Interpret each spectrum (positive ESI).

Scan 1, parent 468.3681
- VS >50%: 116.0708 [C5H10NO2+] 88.0398 [C3H6NO2+]
- M 5-20%: 160.1328 [C8H18NO2+] 130.0863 [C6H12NO2+] 158.1173 [C8H16NO2+] 89.0602 86.0971 [C5H12N+] 117.0745 135.1170
- W <5%: 81.0704 95.0857 84.0813 130.1224 133.1013 123.1167 133.0858 59.0499
Result: Tentative composition C27H50NO5+. (p = 0.62). Retention 9.4 min.

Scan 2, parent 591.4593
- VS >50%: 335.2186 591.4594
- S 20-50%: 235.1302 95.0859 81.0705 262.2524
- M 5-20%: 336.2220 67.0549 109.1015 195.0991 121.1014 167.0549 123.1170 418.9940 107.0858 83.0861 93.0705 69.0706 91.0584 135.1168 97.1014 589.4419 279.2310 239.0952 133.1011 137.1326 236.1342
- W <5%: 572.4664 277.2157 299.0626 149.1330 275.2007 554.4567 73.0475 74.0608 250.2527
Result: Tentative composition C34H64NaO6+. Retention 9.4 min.

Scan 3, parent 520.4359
- VS >50%: 120.9955 95.0859 [C7H11+] 81.0704 [C6H9+] 187.1476 [C14H19+] 109.1015 [C8H13+] 121.1014 223.1687 [C14H23O2+]
- S 20-50%: 205.1587 [C14H21O+] 67.0549 [C5H7+] 123.1170 [C9H15+] 107.0860 [C8H11+] 119.0857 [C9H11+] 163.1481 [C12H19+] 131.0858 [C10H11+] 161.1324 [C12H17+] 83.0860 [C6H11+] 135.1168 107.0494 [C7H7O+] 133.1011 [C10H13+] 145.1008 [C11H13+] 93.0705 [C7H9+] 105.0703 [C8H9+] 239.1014 69.0705 [C5H9+] 159.1164 [C12H15+] 149.0960 [C10H13O+] 407.1801 177.1631 [C13H21+] 71.0861 [C5H11+] 97.1014 [C7H13+]
- M 5-20%: 467.3876 123.0441 [C7H7O2+] 57.0706 [C4H9+] 79.0548 [C6H7+] 147.1165 [C11H15+] 151.1118 [C10H15O+]
Result: Tentative composition C32H58NO4+. (p = 0.53). Retention 9.4 min.

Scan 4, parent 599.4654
- VS >50%: 599.4622 [C36H64NaO5+ precursor]
- S 20-50%: 319.2234
- M 5-20%: 81.0704 [C6H9+] 95.0860 [C7H11+] 320.2265 109.1015 [C8H13+] 317.2082 [C18H30NaO3+] 67.0550 [C5H7+] 121.1013 69.0704 [C5H9+] 544.3889
- W <5%: 123.1170 [C9H15+] 279.2326 [C18H31O2+] 488.3293 135.1167 597.4509 93.0703 [C7H9+] 107.0858 [C8H11+] 137.1324 [C10H17+] 97.1014 [C7H13+] 149.1325 [C11H17+] 57.0706 [C4H9+] 83.0860 [C6H11+] 133.1012 [C10H13+] 139.1110 [C9H15O+] 89.0601 318.2114 161.1323 [C12H17+] 261.2195 [C16H30NaO+] 147.1165 [C11H15+] 167.1062 [C10H15O2+] 71.0862 [C5H11+] 125.0956 [C8H13O+] 195.1367 [C10H20NaO2+] 231.2105 [C17H27+] 99.0805 [C6H11O+]
Result: Tentative composition C36H64NaO5+. This ion alone may not settle the call. (p = 0.57). Retention 9.5 min.

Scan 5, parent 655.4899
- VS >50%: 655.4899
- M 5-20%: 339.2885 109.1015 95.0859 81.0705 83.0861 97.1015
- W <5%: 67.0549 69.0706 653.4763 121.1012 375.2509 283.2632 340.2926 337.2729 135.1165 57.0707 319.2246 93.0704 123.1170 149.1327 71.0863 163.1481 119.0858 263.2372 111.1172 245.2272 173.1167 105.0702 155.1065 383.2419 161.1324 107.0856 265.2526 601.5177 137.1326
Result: By mass alone: 163.1481 C12H19+, 161.1324 C12H17+, 155.1065 C9H15O2+, 149.1327 C11H17+, 137.1326 C10H17+, 123.1170 C9H15+, 119.0858 C9H11+, 111.1172 C8H15+, 109.1015 C8H13+, 107.0856 C8H11+, 105.0702 C8H9+, 97.1015 C7H13+, 95.0859 C7H11+, 93.0704 C7H9+, 83.0861 C6H11+, 81.0705 C6H9+. Retention 9.5 min.

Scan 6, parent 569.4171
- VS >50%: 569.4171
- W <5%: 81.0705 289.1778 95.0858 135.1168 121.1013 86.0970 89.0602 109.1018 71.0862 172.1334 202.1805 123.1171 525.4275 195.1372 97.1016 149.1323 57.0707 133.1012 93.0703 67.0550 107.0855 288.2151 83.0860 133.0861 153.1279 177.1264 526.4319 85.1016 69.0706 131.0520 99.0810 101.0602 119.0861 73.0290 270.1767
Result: Precursor loses CO2 to 525.4275. By mass alone: 172.1334 C9H18NO2+, 153.1279 C10H17O+, 149.1323 C11H17+, 133.1012 C10H13+, 133.0861 C6H13O3+, 123.1171 C9H15+, 119.0861 C9H11+, 107.0855 C8H11+, 101.0602 C5H9O2+, 99.0810 C6H11O+, 97.1016 C7H13+, 95.0858 C7H11+, 93.0703 C7H9+, 89.0602 C4H9O2+, 86.0970 C5H12N+, 85.1016 C6H13+, 83.0860 C6H11+, 81.0705 C6H9+. Retention 9.5 min.

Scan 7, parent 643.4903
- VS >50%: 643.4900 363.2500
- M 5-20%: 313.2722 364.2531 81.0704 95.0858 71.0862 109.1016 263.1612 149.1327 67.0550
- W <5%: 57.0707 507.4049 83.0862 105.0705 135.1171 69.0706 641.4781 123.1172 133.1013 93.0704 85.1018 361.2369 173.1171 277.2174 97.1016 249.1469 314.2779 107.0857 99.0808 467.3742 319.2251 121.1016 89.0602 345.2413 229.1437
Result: Tentative composition C38H68NaO6+. Retention 9.5 min.

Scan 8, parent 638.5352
- VS >50%: 277.2159 [C18H29O2+] 173.1172 [C9H17O3+] 95.0860 [C7H11+] 81.0704 [C6H9+] 109.1015 [C8H13+] 67.0549 [C5H7+] 155.1066 [C9H15O2+]
- S 20-50%: 149.1323 [C11H17+] 121.1013 135.1167 123.1168 [C9H15+] 263.2360 83.0862 [C6H11+] 93.0702 [C7H9+] 111.0806 [C7H11O+] 107.0859 [C8H11+] 89.0602 195.1378 [C12H19O2+] 125.0962 [C8H13O+] 339.3245 147.1167 [C11H15+] 69.0706 [C5H9+] 133.1010 [C10H13+] 283.2627 [C18H35O2+] 139.1116 [C9H15O+] 161.1322 [C12H17+] 201.1483 [C11H21O3+] 165.1272 [C11H17O+] 85.1016 [C6H13+] 259.2051 [C18H27O+] 97.1013 [C7H13+] 99.0806 [C6H11O+]
- M 5-20%: 71.0863 [C5H11+] 113.0962 [C7H13O+] 278.2198 159.1167 [C12H15+]
Result: Tentative composition C38H72NO6+. (p = 0.53). Retention 9.5 min.

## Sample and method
Organisms in the study include: Alternaria sp. CIGOM4, Penicillium echinulatum CONTIG4, Biatriospora sp. CIGOM2, Penicillium sp. CIGOM10
MS platform: Q Exactive Plus
Extract: methanol-chloroform 1:1, defatted with hexane
Material: fungal solid rice culture extract
Title: SELECTED DEEP SEA SEDIMENT FUNGI CIGOM 20211012
